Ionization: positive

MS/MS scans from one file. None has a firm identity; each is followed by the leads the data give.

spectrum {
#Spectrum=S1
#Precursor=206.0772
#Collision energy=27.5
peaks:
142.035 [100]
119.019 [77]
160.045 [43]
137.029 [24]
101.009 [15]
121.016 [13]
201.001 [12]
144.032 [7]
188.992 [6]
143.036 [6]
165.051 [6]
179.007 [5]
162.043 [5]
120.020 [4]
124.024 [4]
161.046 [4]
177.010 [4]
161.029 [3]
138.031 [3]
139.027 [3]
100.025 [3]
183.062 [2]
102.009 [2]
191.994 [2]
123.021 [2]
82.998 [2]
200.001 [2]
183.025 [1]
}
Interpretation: Reads as magnesium adduct ion (MgC8H12N3O2+). Confidence 0.63.

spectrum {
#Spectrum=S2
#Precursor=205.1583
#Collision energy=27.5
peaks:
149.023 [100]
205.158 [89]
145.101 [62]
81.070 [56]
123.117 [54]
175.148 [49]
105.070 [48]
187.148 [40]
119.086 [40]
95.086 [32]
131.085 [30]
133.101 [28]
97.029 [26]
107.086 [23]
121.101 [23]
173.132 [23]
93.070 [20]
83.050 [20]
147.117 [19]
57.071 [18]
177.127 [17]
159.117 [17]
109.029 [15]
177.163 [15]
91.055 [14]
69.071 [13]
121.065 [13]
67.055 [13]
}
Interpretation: The ion is C14H21O+. Confidence 1.00.

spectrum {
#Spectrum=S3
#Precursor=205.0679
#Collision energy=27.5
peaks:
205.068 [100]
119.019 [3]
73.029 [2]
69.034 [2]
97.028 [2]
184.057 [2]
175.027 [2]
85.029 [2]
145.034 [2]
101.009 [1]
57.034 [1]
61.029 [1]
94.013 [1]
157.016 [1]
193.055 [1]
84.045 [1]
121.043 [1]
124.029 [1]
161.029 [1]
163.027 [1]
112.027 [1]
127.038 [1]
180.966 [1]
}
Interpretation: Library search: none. Formula: undetermined. Low-mass fragments fit 84.045 C4H6NO+, 69.034 C4H5O+, 61.029 C2H5O2+. Often a marker: 84.045 (glutamate or glutamine fragment); isomers are possible.

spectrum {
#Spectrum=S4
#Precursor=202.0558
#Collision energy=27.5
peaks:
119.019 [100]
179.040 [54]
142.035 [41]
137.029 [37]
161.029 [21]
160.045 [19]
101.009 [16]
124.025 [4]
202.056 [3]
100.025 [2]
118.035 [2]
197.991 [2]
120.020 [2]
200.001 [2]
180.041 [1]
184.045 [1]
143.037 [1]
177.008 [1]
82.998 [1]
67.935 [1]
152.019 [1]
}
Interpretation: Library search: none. Formula: undetermined. Losses from the precursor: C2H2O to 160.045, C2H4O2 to 142.035.

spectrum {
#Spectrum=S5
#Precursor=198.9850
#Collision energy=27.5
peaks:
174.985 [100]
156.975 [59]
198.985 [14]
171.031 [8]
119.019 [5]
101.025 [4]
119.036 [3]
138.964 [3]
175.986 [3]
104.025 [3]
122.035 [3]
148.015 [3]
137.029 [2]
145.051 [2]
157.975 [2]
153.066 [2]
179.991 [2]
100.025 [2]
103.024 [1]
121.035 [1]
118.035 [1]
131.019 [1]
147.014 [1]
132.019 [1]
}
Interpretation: Likely inorganic or metal-containing ion. Confidence 0.80.

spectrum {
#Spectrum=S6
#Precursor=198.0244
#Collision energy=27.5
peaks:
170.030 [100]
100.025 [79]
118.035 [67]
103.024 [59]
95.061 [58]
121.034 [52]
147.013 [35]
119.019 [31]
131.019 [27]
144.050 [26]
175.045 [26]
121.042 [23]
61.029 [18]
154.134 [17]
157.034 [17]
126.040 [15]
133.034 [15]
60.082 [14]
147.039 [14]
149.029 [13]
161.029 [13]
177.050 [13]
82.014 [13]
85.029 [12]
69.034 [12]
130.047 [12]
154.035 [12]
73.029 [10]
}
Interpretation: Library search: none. Formula: undetermined. Losses from the precursor: CO to 170.030, CO2 to 154.035. Low-mass fragments fit 73.029 C3H5O2+, 69.034 C4H5O+.

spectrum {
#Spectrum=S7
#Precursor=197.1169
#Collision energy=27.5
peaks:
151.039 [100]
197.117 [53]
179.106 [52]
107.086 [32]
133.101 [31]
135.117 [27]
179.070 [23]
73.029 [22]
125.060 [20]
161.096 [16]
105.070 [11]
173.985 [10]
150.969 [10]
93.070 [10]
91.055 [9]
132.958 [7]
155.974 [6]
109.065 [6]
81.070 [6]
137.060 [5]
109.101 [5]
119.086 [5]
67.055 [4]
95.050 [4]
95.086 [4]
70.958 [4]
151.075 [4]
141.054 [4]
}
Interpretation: The ion is C11H17O3+. Confidence 1.00.
Chance of each structure for C11H16O3 [M+H]+: Loliolide, CC1(C)CC(O)CC2(C)OC(=O)C=C12, p=0.19; something else, p=0.81

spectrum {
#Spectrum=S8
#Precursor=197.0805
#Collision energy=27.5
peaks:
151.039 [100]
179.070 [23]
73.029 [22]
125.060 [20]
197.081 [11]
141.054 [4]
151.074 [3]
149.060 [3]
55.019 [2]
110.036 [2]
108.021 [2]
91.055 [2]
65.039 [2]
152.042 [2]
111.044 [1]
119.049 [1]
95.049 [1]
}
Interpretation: Tentatively beta-Hydroxypropiovanillone, COc1cc(C(=O)CCO)ccc1O (C10H12O4, [M+H]+). Confidence 0.57.
Chance of each structure for C10H12O4 [M+H]+: beta-Hydroxypropiovanillone, COc1cc(C(=O)CCO)ccc1O, p=0.57; 3-hydroxy-1-(3-hydroxy-4-methoxyphenyl)propan-1-one, COc1ccc(C(=O)CCO)cc1O, p=0.03; something else, p=0.40

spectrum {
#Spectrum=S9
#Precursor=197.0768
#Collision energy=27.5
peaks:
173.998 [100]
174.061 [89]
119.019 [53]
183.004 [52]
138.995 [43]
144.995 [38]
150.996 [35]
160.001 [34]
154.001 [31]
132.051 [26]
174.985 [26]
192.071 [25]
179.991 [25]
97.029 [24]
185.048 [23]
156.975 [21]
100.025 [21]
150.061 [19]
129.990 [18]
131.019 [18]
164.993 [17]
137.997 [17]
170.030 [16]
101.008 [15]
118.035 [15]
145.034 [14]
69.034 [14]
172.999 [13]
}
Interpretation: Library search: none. Formula: undetermined. Low-mass fragments fit 69.034 C4H5O+.

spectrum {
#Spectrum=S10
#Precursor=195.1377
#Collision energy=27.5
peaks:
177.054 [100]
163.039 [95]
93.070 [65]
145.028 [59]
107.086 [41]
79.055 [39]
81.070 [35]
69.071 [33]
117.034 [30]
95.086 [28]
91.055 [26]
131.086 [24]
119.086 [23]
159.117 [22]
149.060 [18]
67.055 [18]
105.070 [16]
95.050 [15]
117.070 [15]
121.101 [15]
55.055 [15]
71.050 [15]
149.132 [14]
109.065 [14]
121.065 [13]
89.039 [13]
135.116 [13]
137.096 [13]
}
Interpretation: The ion is C12H19O2+. Confidence 1.00.

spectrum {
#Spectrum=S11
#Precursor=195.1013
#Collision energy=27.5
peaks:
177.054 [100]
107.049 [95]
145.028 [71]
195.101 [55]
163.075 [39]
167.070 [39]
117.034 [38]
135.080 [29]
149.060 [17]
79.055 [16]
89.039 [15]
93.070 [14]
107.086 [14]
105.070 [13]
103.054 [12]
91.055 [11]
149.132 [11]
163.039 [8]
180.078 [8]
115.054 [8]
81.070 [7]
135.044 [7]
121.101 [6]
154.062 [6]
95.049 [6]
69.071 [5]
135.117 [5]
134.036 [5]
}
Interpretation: C11H15O3+; most likely C11H14O3 as [M+H]+. No structure assigned. Confidence 0.90.
Chance of each structure for C11H14O3 [M+H]+: Methoxyeugenol, C=CCc1cc(OC)c(O)c(OC)c1, p=0.46; something else, p=0.54

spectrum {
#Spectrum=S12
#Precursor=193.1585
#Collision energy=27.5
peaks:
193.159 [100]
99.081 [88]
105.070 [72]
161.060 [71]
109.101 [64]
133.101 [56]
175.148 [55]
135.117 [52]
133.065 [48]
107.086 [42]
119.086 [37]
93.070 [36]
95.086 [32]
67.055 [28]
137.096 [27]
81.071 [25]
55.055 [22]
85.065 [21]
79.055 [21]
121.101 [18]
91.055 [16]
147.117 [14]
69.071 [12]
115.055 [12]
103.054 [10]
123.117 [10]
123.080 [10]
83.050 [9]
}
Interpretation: C13H21O+; most likely C13H20O as [M+H]+. No structure assigned. Confidence 0.75.
Chance of each structure for C13H20O [M+H]+: Ionone, CC(=O)C=CC1C(C)=CCCC1(C)C, p=0.13; pseudoionone, CC(=O)C=CC=C(C)CCC=C(C)C, p=0.13; Edulan II, CC1CC=C2C(C)(C)CC=CC2(C)O1, p=0.03; something else, p=0.71

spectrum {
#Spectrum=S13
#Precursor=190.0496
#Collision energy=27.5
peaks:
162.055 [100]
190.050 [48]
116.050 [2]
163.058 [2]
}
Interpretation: Tentatively Kynurenic acid, O=C(O)c1cc(=O)c2ccccc2[nH]1 (C10H7NO3, [M+H]+). Confidence 0.65.
Chance of each structure for C10H7NO3 [M+H]+: Kynurenic acid, O=C(O)c1cc(=O)c2ccccc2[nH]1, p=0.65; 8-hydroxy-2-quinolinecarboxylic acid, O=C(O)c1ccc2cccc(O)c2n1, p=0.05; something else, p=0.30

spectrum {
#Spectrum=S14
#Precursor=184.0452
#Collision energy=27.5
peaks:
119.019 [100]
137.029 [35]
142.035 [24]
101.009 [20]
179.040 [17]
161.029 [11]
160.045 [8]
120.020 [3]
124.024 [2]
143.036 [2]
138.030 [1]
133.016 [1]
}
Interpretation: Reads as magnesium adduct ion (MgC6H10NO4+). Confidence 0.63.

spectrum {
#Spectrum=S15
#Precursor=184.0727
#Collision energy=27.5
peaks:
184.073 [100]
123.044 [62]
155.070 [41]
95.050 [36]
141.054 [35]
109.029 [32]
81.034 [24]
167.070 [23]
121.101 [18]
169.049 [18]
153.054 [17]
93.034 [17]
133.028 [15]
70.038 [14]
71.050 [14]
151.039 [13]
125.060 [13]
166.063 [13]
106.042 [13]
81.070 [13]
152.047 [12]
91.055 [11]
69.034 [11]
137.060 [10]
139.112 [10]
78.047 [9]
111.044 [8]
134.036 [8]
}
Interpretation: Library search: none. Ranked ion formulas (unconfirmed): C5H15NO4P+ (72% of fragment height). Losses from the precursor: H2O to 166.063, CH4O to 152.047.

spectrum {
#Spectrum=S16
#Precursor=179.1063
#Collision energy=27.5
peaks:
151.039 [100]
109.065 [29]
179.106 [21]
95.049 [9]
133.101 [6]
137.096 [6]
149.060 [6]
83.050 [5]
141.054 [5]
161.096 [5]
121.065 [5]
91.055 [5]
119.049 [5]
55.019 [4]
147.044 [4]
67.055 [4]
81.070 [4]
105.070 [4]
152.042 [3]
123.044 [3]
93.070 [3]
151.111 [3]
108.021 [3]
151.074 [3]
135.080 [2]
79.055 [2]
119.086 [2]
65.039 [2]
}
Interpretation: The ion is C11H15O2+. Much of the strong signal is not assigned to this ion.

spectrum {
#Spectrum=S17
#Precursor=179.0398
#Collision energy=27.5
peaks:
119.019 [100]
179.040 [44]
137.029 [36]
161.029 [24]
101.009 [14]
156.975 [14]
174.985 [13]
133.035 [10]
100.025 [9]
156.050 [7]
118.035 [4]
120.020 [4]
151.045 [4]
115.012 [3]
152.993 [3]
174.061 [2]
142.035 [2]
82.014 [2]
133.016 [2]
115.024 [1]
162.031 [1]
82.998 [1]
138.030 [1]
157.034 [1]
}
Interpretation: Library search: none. Formula: undetermined. Losses from the precursor: H2O to 161.029, C2H2O to 137.029, C2H4O2 to 119.019.

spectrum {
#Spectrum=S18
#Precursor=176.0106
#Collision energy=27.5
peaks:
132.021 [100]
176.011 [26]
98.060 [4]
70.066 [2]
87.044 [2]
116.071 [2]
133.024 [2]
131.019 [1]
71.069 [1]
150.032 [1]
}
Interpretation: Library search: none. Ranked ion formulas (unconfirmed): C6H7ClNO3+ (55% of fragment height). Losses from the precursor: CO2 to 132.021.

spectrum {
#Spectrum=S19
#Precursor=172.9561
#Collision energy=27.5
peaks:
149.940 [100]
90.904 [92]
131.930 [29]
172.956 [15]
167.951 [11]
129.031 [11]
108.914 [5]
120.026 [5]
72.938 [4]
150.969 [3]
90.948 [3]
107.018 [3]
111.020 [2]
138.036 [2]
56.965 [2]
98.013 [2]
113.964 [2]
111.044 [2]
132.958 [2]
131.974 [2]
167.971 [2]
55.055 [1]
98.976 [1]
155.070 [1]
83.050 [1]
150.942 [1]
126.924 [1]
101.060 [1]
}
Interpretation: Likely inorganic or metal-containing ion. Confidence 0.80.
